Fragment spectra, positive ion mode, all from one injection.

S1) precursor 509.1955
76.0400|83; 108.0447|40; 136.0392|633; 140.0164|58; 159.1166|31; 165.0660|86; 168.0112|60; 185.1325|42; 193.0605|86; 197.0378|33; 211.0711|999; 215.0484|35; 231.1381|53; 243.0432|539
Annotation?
Ion formula probably C24H33N2O8S+. RT = 329 s.
Peak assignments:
76.0400 C2H6NO2+
136.0392 C7H6NO2+
140.0164 C6H6NOS+
165.0660 C8H9N2O2+
168.0112 C7H6NO2S+
185.1325 C14H17+
193.0605 C9H9N2O3+
211.0711 C9H11N2O4+
231.1381 C15H19O2+

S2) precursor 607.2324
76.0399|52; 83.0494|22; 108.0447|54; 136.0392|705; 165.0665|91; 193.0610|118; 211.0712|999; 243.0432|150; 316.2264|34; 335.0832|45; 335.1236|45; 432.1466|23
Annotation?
Ion formula probably C28H40NaO13+. This scan alone may not settle the call. RT = 330 s

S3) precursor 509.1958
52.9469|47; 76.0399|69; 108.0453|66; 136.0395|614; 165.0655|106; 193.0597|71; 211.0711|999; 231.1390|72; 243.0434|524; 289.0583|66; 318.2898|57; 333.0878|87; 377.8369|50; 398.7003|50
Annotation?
Ion formula probably C24H33N2O8S+. RT = 331 s.
Peak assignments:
76.0399 C2H6NO2+
108.0453 C6H6NO+
136.0395 C7H6NO2+
165.0655 C8H9N2O2+
211.0711 C9H11N2O4+
231.1390 C15H19O2+

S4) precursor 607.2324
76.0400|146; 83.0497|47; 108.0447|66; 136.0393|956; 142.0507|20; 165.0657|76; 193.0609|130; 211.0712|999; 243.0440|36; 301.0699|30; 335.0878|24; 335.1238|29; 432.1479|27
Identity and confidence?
Ion formula probably C28H40NaO13+. This scan alone may not settle the call. RT = 331 s

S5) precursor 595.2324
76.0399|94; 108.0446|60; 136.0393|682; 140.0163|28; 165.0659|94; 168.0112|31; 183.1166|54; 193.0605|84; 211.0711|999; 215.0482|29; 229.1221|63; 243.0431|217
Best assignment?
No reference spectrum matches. No confident formula. By mass alone: 108.0446 C6H6NO+, 76.0399 C2H6NO2+. RT = 331 s

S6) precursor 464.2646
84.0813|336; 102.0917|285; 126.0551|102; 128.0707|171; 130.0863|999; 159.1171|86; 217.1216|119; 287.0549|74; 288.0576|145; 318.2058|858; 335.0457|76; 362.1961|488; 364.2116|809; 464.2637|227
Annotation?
Ion formula probably C25H38NO7+. RT = 331 s.
Peak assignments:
84.0813 C5H10N+
102.0917 C5H12NO+
126.0551 C6H8NO2+
128.0707 C6H10NO2+
130.0863 C6H12NO2+
159.1171 C12H15+
217.1216 C14H17O2+
318.2058 C19H28NO3+ loss of C6H10O4
362.1961 C20H28NO5+ loss of C5H10O2
364.2116 C20H30NO5+ loss of C5H8O2
464.2637 C25H38NO7+ (precursor)

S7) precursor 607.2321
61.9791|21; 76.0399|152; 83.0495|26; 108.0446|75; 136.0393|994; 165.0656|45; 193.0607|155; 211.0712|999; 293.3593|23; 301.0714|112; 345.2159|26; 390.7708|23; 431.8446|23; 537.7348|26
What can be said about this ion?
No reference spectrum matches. Formula candidates: C23H40N2NaO15+ 0.12. By mass alone: 108.0446 C6H6NO+, 76.0399 C2H6NO2+. RT = 332 s

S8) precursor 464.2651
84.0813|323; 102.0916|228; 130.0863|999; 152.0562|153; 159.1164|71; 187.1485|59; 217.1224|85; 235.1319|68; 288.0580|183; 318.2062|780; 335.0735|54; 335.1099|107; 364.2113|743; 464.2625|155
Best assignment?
Ion formula probably C25H38NO7+. RT = 333 s.
Peak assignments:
84.0813 C5H10N+
102.0916 C5H12NO+
130.0863 C6H12NO2+
152.0562 C4H10NO5+
159.1164 C12H15+
187.1485 C14H19+
217.1224 C14H17O2+
235.1319 C14H19O3+
318.2062 C19H28NO3+ loss of C6H10O4
364.2113 C20H30NO5+ loss of C5H8O2
464.2625 C25H38NO7+ (precursor)

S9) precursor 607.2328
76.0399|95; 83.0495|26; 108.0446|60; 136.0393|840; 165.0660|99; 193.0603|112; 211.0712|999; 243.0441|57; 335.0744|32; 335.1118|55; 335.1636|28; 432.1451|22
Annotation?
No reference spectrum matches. No confident formula. By mass alone: 108.0446 C6H6NO+, 76.0399 C2H6NO2+. RT = 337 s

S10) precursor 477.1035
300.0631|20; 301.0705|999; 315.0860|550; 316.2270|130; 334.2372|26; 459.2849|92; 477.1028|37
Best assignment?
[M+H]+ of C22H20O12; a weak lead is 6-O-Methylscutellarin, COc1c(OC2OC(C(=O)O)C(O)C(O)C2O)cc2oc(-c3ccc(O)cc3)cc(=O)c2c1O or something close to it. Class: Flavonoids. RT = 337 s.
Peak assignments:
301.0705 C16H13O6+ loss of C6H8O6
315.0860 C17H15O6+ loss of C5H6O6
477.1028 C22H21O12+ (precursor)
Structure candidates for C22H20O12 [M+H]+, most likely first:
0.14 6-O-Methylscutellarin, COc1c(OC2OC(C(=O)O)C(O)C(O)C2O)cc2oc(-c3ccc(O)cc3)cc(=O)c2c1O
0.07 COc1ccc(-c2cc(=O)c3c(O)cc(O)cc3o2)cc1OC1OC(C(=O)O)C(O)C(O)C1O
0.06 Diosmetin 7-glucuronide, COc1ccc(-c2cc(=O)c3c(O)cc(OC4OC(C(=O)O)C(O)C(O)C4O)cc3o2)cc1O
0.06 COc1ccc(-c2cc(=O)c3c(O)c(O)c(OC4OC(C(=O)O)C(O)C(O)C4O)cc3o2)cc1
0.03 Chrysoeriol glucuronide, COc1cc(-c2cc(=O)c3c(O)cc(OC4OC(C(=O)O)C(O)C(O)C4O)cc3o2)ccc1O
0.64 not listed

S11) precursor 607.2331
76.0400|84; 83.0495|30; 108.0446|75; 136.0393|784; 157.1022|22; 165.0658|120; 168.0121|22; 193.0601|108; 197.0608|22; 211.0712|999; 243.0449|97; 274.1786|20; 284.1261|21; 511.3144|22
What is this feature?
Ion formula probably C28H40NaO13+. This scan alone may not settle the call. RT = 338 s

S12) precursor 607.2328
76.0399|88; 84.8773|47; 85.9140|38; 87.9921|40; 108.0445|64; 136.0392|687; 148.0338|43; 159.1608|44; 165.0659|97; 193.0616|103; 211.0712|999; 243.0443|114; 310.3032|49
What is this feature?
Ion formula probably C28H40NaO13+. This scan alone may not settle the call. RT = 339 s

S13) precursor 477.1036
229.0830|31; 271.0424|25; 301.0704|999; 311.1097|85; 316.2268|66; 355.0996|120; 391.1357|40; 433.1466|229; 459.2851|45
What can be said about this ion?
[M+H]+ of C22H20O12; a weak lead is 6-O-Methylscutellarin, COc1c(OC2OC(C(=O)O)C(O)C(O)C2O)cc2oc(-c3ccc(O)cc3)cc(=O)c2c1O or something close to it. This scan alone may not settle the call. RT = 339 s.
Peak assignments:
301.0704 C16H13O6+ loss of C6H8O6
Structure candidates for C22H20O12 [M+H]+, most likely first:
0.11 6-O-Methylscutellarin, COc1c(OC2OC(C(=O)O)C(O)C(O)C2O)cc2oc(-c3ccc(O)cc3)cc(=O)c2c1O
0.06 COc1ccc(-c2cc(=O)c3c(O)cc(O)cc3o2)cc1OC1OC(C(=O)O)C(O)C(O)C1O
0.05 Diosmetin 7-glucuronide, COc1ccc(-c2cc(=O)c3c(O)cc(OC4OC(C(=O)O)C(O)C(O)C4O)cc3o2)cc1O
0.05 COc1ccc(-c2cc(=O)c3c(O)c(O)c(OC4OC(C(=O)O)C(O)C(O)C4O)cc3o2)cc1
0.03 Chrysoeriol glucuronide, COc1cc(-c2cc(=O)c3c(O)cc(OC4OC(C(=O)O)C(O)C(O)C4O)cc3o2)ccc1O
0.70 not listed

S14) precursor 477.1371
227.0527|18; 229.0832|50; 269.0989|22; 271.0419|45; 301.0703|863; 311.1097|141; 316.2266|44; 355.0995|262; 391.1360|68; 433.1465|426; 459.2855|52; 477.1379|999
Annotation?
Ion C21H26NaO11+, likely [M+Na]+ of C21H26O11; structure open. RT = 340 s.
Peak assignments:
229.0832 C12H14NaO3+
271.0419 C9H12NaO8+
301.0703 C16H13O6+ loss of C5H13NaO5
311.1097 C13H20NaO7+ loss of C8H6O4
355.0995 C14H20NaO9+ loss of C7H6O2
391.1360 C18H24NaO8+ loss of C3H2O3
433.1465 C20H26NaO9+ loss of CO2
477.1379 C21H26NaO11+ (precursor)
Structure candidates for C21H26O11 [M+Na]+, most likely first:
0.14 CC(=CCOC(=O)c1ccccc1)COC1OC(COC(=O)CC(=O)O)C(O)C(O)C1O (in silico)
0.86 not listed

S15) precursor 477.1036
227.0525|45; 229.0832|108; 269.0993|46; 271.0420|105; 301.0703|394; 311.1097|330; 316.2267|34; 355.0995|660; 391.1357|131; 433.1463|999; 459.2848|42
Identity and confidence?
Ion formula probably C22H21O12+. This scan alone may not settle the call. RT = 341 s

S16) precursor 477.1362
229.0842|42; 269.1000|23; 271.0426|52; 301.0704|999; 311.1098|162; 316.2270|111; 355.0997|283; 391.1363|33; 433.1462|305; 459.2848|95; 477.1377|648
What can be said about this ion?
Ion C21H26NaO11+, likely [M+Na]+ of C21H26O11; structure open. RT = 342 s.
Peak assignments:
229.0842 C12H14NaO3+
271.0426 C9H12NaO8+
301.0704 C16H13O6+ loss of C5H13NaO5
311.1098 C13H20NaO7+ loss of C8H6O4
355.0997 C14H20NaO9+ loss of C7H6O2
433.1462 C20H26NaO9+ loss of CO2
477.1377 C21H26NaO11+ (precursor)
Structure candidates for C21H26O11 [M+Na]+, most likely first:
0.14 CC(=CCOC(=O)c1ccccc1)COC1OC(COC(=O)CC(=O)O)C(O)C(O)C1O (in silico)
0.86 not listed

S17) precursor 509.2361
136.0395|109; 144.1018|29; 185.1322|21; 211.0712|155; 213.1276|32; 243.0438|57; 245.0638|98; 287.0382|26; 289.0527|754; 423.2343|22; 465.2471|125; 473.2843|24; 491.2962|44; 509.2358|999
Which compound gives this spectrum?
Ion formula probably C24H38NaO10+. RT = 342 s.
Peak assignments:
213.1276 C15H17O+
245.0638 C8H14NaO7+
289.0527 C9H14NaO9+
465.2471 C23H38NaO8+ loss of CO2
509.2358 C24H38NaO10+ (precursor)

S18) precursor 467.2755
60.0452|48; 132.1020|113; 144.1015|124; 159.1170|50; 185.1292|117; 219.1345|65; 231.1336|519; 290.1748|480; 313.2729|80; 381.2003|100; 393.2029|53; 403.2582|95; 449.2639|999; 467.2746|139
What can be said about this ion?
Ion C24H39N2O7+, likely [M+H]+ of C24H38N2O7; structure open. RT = 344 s.
Peak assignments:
60.0452 C2H6NO+
132.1020 C6H14NO2+
144.1015 C7H14NO2+
159.1170 C12H15+
185.1292 C9H17N2O2+
219.1345 C9H19N2O4+
231.1336 C10H19N2O4+
290.1748 C17H24NO3+ loss of C7H15NO4
393.2029 C20H29N2O6+ loss of C4H10O
403.2582 C23H35N2O4+ loss of CH2O2 + H2O
449.2639 C24H37N2O6+ loss of H2O
467.2746 C24H39N2O7+ (precursor)

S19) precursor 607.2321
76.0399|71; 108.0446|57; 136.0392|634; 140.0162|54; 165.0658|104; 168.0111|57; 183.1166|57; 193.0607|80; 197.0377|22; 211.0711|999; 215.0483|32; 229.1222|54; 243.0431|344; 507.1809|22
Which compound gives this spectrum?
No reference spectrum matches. Formula candidates: C29H39N2O10S+ 0.14. By mass alone: 108.0446 C6H6NO+, 76.0399 C2H6NO2+. RT = 344 s

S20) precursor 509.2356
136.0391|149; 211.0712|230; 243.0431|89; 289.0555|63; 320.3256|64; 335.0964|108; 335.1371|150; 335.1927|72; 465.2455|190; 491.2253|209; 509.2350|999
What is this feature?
Ion formula probably C24H38NaO10+. This scan alone may not settle the call. RT = 345 s

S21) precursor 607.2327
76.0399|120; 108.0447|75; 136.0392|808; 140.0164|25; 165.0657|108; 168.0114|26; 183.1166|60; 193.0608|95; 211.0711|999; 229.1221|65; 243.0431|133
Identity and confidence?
Ion formula probably C28H40NaO13+. This scan alone may not settle the call. RT = 346 s

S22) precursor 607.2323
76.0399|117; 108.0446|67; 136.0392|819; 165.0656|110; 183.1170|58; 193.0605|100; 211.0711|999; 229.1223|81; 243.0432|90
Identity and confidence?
Ion formula probably C28H40NaO13+. This scan alone may not settle the call. RT = 347 s

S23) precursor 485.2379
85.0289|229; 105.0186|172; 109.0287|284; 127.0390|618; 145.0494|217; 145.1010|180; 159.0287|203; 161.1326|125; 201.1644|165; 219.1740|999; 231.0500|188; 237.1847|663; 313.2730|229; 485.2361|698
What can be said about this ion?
Ion C24H37O10+, likely [M+H]+ of C24H36O10; structure open. RT = 348 s.
Peak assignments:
85.0289 C4H5O2+
105.0186 C3H5O4+
109.0287 C6H5O2+
127.0390 C6H7O3+
145.0494 C6H9O4+
145.1010 C11H13+
159.0287 C6H7O5+
161.1326 C12H17+
201.1644 C15H21+
219.1740 C15H23O+
231.0500 C9H11O7+
237.1847 C15H25O2+
485.2361 C24H37O10+ (precursor)

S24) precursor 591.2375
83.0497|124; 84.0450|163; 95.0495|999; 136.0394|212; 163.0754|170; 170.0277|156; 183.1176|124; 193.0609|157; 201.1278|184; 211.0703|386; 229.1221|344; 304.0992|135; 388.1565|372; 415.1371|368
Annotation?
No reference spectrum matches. No confident formula. Losses from the precursor: C8H13NO5 to 388.1565. By mass alone: 95.0495 C6H7O+, 84.0450 C4H6NO+, 83.0497 C5H7O+. RT = 348 s

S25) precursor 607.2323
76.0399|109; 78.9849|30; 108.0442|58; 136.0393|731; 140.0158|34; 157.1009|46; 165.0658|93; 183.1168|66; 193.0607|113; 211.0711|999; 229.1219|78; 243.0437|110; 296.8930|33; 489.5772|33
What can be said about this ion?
Ion formula probably C28H40NaO13+. This scan alone may not settle the call. RT = 348 s

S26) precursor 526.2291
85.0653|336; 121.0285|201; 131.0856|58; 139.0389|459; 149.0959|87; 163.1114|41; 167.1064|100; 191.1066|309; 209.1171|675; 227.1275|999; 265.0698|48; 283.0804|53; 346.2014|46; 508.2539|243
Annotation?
Ion formula probably C25H36NO11+. RT = 348 s.
Peak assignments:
85.0653 C5H9O+
121.0285 C7H5O2+
131.0856 C10H11+
139.0389 C7H7O3+
149.0959 C10H13O+
163.1114 C11H15O+
167.1064 C10H15O2+
191.1066 C12H15O2+
209.1171 C12H17O3+
227.1275 C12H19O4+
265.0698 C13H13O6+
283.0804 C13H15O7+
346.2014 C20H28NO4+ loss of C5H8O7

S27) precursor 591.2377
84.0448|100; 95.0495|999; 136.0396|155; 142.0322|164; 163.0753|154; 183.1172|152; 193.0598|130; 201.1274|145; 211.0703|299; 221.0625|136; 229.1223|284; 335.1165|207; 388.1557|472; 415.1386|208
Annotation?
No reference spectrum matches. No confident formula. By mass alone: 95.0495 C6H7O+, 84.0448 C4H6NO+. RT = 349 s

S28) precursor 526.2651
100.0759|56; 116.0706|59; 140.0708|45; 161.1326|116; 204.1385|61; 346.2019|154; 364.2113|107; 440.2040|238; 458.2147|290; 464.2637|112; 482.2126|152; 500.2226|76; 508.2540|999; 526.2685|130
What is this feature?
Ion formula probably C24H41NNaO10+. Another ion of the same compound would help confirm this. RT = 350 s.
Peak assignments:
100.0759 C5H10NO+
116.0706 C5H10NO2+
140.0708 C7H10NO2+
161.1326 C12H17+
204.1385 C13H18NO+
464.2637 C23H39NNaO7+ loss of CH2O3
482.2126 C22H35NaO10+•
508.2540 C24H39NNaO9+ loss of H2O
526.2685 C24H41NNaO10+ (precursor)

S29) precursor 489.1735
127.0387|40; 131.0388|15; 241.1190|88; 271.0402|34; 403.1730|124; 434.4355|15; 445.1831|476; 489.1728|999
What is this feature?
Ion C23H30NaO10+, likely [M+Na]+ of C23H30O10; structure open. RT = 351 s.
Peak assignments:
127.0387 C6H7O3+
241.1190 C14H18NaO2+
403.1730 C20H28NaO7+ loss of C3H2O3
445.1831 C22H30NaO8+ loss of CO2
489.1728 C23H30NaO10+ (precursor)

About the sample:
Sample origin: Tanacetum parthenium
MS platform: Orbitrap Fusion
Study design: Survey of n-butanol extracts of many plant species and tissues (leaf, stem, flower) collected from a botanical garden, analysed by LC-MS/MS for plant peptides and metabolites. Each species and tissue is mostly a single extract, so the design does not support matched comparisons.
Setting: botanical garden, adult live plants
Material: leaf
Dataset: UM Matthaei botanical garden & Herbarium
